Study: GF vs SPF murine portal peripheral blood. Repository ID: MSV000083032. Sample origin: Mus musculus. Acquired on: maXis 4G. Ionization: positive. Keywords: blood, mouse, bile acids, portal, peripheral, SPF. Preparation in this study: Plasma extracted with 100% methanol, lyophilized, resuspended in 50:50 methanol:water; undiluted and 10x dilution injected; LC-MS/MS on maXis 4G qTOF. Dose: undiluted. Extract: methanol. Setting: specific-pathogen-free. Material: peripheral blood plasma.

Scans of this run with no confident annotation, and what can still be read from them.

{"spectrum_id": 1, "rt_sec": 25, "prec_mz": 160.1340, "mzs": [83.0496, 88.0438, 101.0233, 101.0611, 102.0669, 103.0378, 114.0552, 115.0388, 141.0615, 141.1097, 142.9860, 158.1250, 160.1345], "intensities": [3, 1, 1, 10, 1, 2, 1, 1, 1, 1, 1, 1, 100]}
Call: Precursor loses C3H9N to 101.0611. Formula: undetermined. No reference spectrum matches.

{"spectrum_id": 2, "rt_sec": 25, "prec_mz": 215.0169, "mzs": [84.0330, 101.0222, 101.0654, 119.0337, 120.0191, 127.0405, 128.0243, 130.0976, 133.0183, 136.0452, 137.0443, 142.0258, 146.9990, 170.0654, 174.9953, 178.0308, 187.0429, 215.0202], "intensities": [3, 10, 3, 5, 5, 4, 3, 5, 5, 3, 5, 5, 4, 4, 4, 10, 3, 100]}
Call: Formula: undetermined. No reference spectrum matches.

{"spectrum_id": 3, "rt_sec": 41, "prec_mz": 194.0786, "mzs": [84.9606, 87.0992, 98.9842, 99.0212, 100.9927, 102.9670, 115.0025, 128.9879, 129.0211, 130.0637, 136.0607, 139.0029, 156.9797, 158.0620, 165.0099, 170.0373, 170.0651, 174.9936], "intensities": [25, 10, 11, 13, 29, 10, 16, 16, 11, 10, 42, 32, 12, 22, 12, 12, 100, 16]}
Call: Formula: undetermined. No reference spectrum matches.

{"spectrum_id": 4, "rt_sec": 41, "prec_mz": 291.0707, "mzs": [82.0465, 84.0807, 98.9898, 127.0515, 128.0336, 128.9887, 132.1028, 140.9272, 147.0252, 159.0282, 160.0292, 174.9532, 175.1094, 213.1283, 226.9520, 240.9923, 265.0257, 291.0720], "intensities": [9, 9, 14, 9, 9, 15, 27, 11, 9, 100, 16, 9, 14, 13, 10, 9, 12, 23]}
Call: Precursor loses C5H8O4 to 159.0282. Small ions: 84.0807 C5H10N+. Formula: undetermined. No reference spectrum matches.

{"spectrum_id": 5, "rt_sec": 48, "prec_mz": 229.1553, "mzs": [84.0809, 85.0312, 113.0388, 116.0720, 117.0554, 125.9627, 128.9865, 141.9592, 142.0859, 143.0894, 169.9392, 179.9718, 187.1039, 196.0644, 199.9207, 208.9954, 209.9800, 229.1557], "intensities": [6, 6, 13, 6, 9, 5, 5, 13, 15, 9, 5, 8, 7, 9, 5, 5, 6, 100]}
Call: Small ions: 117.0554 C5H9O3+, 84.0809 C5H10N+. Formula: undetermined. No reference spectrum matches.

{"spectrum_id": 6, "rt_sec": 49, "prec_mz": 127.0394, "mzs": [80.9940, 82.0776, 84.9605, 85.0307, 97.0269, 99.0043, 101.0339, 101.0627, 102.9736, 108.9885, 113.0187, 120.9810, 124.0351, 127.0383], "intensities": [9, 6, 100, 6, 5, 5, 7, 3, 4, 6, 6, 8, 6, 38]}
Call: Tentative composition C6H7O3+. A better scan would help confirm this. Some main peaks are unassigned, so the spectrum may be mixed.

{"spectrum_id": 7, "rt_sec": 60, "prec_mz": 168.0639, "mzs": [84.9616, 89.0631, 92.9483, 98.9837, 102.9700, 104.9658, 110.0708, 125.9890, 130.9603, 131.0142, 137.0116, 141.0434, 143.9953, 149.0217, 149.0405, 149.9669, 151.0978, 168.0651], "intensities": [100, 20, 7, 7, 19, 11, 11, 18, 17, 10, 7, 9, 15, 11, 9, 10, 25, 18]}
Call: Tentative composition C6H11NNaO3+. Another ion of the same compound would help confirm this. Some main peaks are unassigned, so the spectrum may be mixed.

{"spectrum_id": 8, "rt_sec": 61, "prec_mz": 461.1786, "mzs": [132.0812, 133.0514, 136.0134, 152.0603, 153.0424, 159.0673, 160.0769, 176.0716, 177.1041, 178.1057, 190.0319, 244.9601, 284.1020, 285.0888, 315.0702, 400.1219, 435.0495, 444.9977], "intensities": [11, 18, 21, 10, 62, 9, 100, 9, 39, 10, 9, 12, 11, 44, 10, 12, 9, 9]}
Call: Small ions: 159.0673 C8H7N4+, 133.0514 C6H5N4+, 132.0812 C9H10N+. Formula: undetermined. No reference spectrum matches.

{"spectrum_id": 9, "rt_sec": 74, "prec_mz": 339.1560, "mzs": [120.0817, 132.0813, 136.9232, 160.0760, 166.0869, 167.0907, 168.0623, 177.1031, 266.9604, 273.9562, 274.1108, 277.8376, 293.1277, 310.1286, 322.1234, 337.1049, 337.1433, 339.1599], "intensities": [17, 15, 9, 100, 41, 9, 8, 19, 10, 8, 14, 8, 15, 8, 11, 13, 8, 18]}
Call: Likely formula C16H22N2O6 ([M+H]+, ion C16H23N2O6+). A better scan would help confirm this.
Chance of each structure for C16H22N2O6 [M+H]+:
Desoxyfructo-serotonin, O=C(CNCCc1c[nH]c2ccc(O)cc12)C(O)C(O)C(O)CO 0.10
Oc1ccc2[nH]cc(CCNCC3(O)OCC(O)C(O)C3O)c2c1 0.05
none of these 0.85
Assigned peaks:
339.1599 = C16H23N2O6+ precursor
310.1286 = C15H20NO6+ loss of CH3N
293.1277 = C15H19NO5+•
177.1031 = C10H13N2O+
166.0869 = C9H12NO2+
160.0760 = C10H10NO+
132.0813 = C9H10N+
120.0817 = C8H10N+

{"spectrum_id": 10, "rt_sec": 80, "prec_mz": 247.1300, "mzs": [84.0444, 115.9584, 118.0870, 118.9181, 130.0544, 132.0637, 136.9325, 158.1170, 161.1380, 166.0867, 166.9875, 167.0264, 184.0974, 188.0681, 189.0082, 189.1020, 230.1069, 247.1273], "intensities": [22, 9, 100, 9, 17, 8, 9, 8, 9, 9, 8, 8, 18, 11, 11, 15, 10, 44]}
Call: Tentative composition C10H19N2O5+. A better scan would help confirm this.
Chance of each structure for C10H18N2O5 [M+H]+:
gamma-glutamylvaline, CC(C)C(NC(=O)CCC(N)C(=O)O)C(=O)O 0.25
2-amino-5-[[(1S)-1-carboxybutyl]amino]-5-oxopentanoic acid, CCCC(NC(=O)CCC(N)C(=O)O)C(=O)O 0.11
none of these 0.64
Assigned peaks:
247.1273 = C10H19N2O5+ precursor
184.0974 = C9H14NO3+ loss of CH5NO2
166.0867 = C9H12NO2+ loss of CH7NO3
118.0870 = C5H12NO2+
84.0444 = C4H6NO+

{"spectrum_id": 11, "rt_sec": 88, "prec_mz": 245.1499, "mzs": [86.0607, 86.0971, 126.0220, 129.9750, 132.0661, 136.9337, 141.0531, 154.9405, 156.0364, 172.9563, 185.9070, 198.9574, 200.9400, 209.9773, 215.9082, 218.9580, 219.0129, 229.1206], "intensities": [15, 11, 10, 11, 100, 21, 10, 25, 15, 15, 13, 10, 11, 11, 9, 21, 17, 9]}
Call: Likely formula C11H20N2O4 ([M+H]+, ion C11H21N2O4+).

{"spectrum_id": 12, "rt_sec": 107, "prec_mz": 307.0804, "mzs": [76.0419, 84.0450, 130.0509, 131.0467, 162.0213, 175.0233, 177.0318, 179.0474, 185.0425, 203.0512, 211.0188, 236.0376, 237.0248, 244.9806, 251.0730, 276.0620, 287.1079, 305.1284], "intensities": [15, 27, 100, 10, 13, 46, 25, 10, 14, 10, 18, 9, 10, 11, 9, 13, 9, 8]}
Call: Small ions: 130.0509 C5H8NO3+, 84.0450 C4H6NO+. Formula: undetermined. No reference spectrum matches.

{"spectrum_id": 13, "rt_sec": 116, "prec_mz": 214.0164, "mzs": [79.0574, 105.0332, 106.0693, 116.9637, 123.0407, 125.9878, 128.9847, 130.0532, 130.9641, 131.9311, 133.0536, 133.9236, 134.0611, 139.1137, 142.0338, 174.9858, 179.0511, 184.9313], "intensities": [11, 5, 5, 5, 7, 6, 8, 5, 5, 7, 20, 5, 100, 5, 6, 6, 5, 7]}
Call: Tentatively Indoxyl sulfate, O=S(=O)(O)Oc1c[nH]c2ccccc12 (C8H7NO4S, [M+H]+).
Chance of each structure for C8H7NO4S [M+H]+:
Indoxyl sulfate, O=S(=O)(O)Oc1c[nH]c2ccccc12 0.56
none of these 0.44
Assigned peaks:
142.0338 = C6H8NOS+ loss of C2O3
134.0611 = C8H8NO+ loss of SO3
133.0536 = C8H7NO+•
105.0332 = C7H5O+

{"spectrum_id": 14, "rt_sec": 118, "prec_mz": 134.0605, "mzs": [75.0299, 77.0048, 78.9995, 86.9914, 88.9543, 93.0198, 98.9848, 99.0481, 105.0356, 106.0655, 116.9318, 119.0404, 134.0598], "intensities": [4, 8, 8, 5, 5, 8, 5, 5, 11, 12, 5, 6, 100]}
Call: The ion is C8H8NO+. Possibly formed in the source.

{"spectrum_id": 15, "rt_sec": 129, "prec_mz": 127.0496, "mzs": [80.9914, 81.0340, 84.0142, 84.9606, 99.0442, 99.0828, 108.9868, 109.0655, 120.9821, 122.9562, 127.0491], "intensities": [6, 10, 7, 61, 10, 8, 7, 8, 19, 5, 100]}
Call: Small ions: 81.0340 C5H5O+. Formula: undetermined. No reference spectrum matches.

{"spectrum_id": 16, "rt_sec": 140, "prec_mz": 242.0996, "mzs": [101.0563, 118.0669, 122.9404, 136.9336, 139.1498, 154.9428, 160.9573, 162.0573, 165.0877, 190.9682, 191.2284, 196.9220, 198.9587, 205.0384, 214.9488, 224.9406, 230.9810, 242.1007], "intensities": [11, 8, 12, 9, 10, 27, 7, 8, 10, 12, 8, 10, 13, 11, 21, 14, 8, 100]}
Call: The ion is C9H17NNaO5+. Another ion of the same compound would help confirm this. Some main peaks are unassigned, so the spectrum may be mixed.

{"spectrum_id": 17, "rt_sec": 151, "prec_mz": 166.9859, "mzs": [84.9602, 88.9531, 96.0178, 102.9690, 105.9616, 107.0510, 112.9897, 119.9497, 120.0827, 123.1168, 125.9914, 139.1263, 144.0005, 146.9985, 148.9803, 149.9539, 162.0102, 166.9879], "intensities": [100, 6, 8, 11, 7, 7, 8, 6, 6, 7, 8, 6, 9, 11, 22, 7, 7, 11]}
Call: Likely inorganic or metal-containing ion. A better scan would help confirm this.

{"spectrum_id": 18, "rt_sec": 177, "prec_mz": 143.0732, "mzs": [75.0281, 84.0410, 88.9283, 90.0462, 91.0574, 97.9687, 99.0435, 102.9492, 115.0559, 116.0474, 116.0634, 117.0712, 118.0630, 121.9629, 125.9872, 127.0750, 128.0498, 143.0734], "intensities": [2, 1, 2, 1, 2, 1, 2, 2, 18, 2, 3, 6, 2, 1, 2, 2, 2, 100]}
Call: Precursor loses HCN to 116.0634. Small ions: 128.0498 C9H6N+. Formula: undetermined. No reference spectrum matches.

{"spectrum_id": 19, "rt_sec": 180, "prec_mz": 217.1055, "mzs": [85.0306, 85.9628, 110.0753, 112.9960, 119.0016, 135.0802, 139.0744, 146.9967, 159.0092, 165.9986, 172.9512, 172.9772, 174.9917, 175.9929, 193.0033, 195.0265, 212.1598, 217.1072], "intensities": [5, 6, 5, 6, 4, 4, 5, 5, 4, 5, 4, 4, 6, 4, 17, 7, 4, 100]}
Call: Formula: undetermined. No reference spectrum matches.

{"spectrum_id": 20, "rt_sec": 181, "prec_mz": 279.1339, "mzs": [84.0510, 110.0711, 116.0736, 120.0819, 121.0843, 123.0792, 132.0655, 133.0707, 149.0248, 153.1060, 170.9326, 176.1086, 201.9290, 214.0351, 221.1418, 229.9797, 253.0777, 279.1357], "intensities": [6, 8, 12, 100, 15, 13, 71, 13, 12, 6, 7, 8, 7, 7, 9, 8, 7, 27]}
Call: Likely NC(Cc1ccccc1)C(=O)N1CC(O)CC1C(=O)O or a close isomer (C14H18N2O4, [M+H]+).
Chance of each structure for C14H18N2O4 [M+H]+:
NC(Cc1ccccc1)C(=O)N1CC(O)CC1C(=O)O 0.70
none of these 0.30
Assigned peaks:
279.1357 = C14H19N2O4+ precursor
176.1086 = C11H14NO+
149.0248 = C8H5O3+
132.0655 = C5H10NO3+
120.0819 = C8H10N+

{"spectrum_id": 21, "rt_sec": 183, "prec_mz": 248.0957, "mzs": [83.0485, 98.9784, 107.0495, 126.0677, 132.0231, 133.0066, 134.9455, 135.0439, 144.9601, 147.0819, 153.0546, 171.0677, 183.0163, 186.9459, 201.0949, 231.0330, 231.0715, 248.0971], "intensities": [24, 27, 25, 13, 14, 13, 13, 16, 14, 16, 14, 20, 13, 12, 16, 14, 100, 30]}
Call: Precursor loses NH3 to 231.0715. Formula: undetermined. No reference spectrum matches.

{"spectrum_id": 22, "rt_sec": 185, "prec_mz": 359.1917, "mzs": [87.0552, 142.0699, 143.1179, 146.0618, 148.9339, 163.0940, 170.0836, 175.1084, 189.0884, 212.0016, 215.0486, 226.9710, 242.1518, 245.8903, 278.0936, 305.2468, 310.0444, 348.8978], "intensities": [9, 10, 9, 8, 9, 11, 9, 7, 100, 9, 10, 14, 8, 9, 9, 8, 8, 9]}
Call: Small ions: 87.0552 C3H7N2O+. Formula: undetermined. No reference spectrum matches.

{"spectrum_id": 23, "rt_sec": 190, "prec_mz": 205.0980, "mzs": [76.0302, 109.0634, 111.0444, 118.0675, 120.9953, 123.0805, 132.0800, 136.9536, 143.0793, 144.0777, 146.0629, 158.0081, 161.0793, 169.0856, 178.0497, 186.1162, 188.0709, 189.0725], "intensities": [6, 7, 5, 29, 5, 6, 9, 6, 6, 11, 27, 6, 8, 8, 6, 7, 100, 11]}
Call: Likely formula C11H12N2O2 ([M+H]+, ion C11H13N2O2+). A better scan would help confirm this.
Chance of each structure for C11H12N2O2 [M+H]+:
Tryptophan, NC(Cc1c[nH]c2ccccc12)C(=O)O 0.45
2-(1H-indol-3-ylmethylamino)acetic acid, O=C(O)CNCc1c[nH]c2ccccc12 0.03
none of these 0.52
Assigned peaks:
188.0709 = C11H10NO2+ loss of NH3
123.0805 = C8H11O+ loss of C3H2N2O
111.0444 = C6H7O2+ loss of C5H6N2

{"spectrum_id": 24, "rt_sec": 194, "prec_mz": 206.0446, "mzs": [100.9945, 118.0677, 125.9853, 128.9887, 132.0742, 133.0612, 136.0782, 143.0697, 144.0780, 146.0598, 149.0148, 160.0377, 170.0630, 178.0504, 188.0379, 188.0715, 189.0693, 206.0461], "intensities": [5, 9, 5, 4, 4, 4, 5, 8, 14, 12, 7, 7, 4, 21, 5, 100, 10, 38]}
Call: Tentative composition C10H8NO4+. The call may need more than this one scan. Some main peaks are unassigned, so the spectrum may be mixed.

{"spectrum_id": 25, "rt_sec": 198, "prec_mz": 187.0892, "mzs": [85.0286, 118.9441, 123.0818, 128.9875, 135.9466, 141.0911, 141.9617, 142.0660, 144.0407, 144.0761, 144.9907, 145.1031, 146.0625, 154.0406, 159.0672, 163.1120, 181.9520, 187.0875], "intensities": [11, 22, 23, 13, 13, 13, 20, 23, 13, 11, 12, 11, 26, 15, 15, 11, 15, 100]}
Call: Small ions: 142.0660 C10H8N+. Formula: undetermined. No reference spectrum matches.
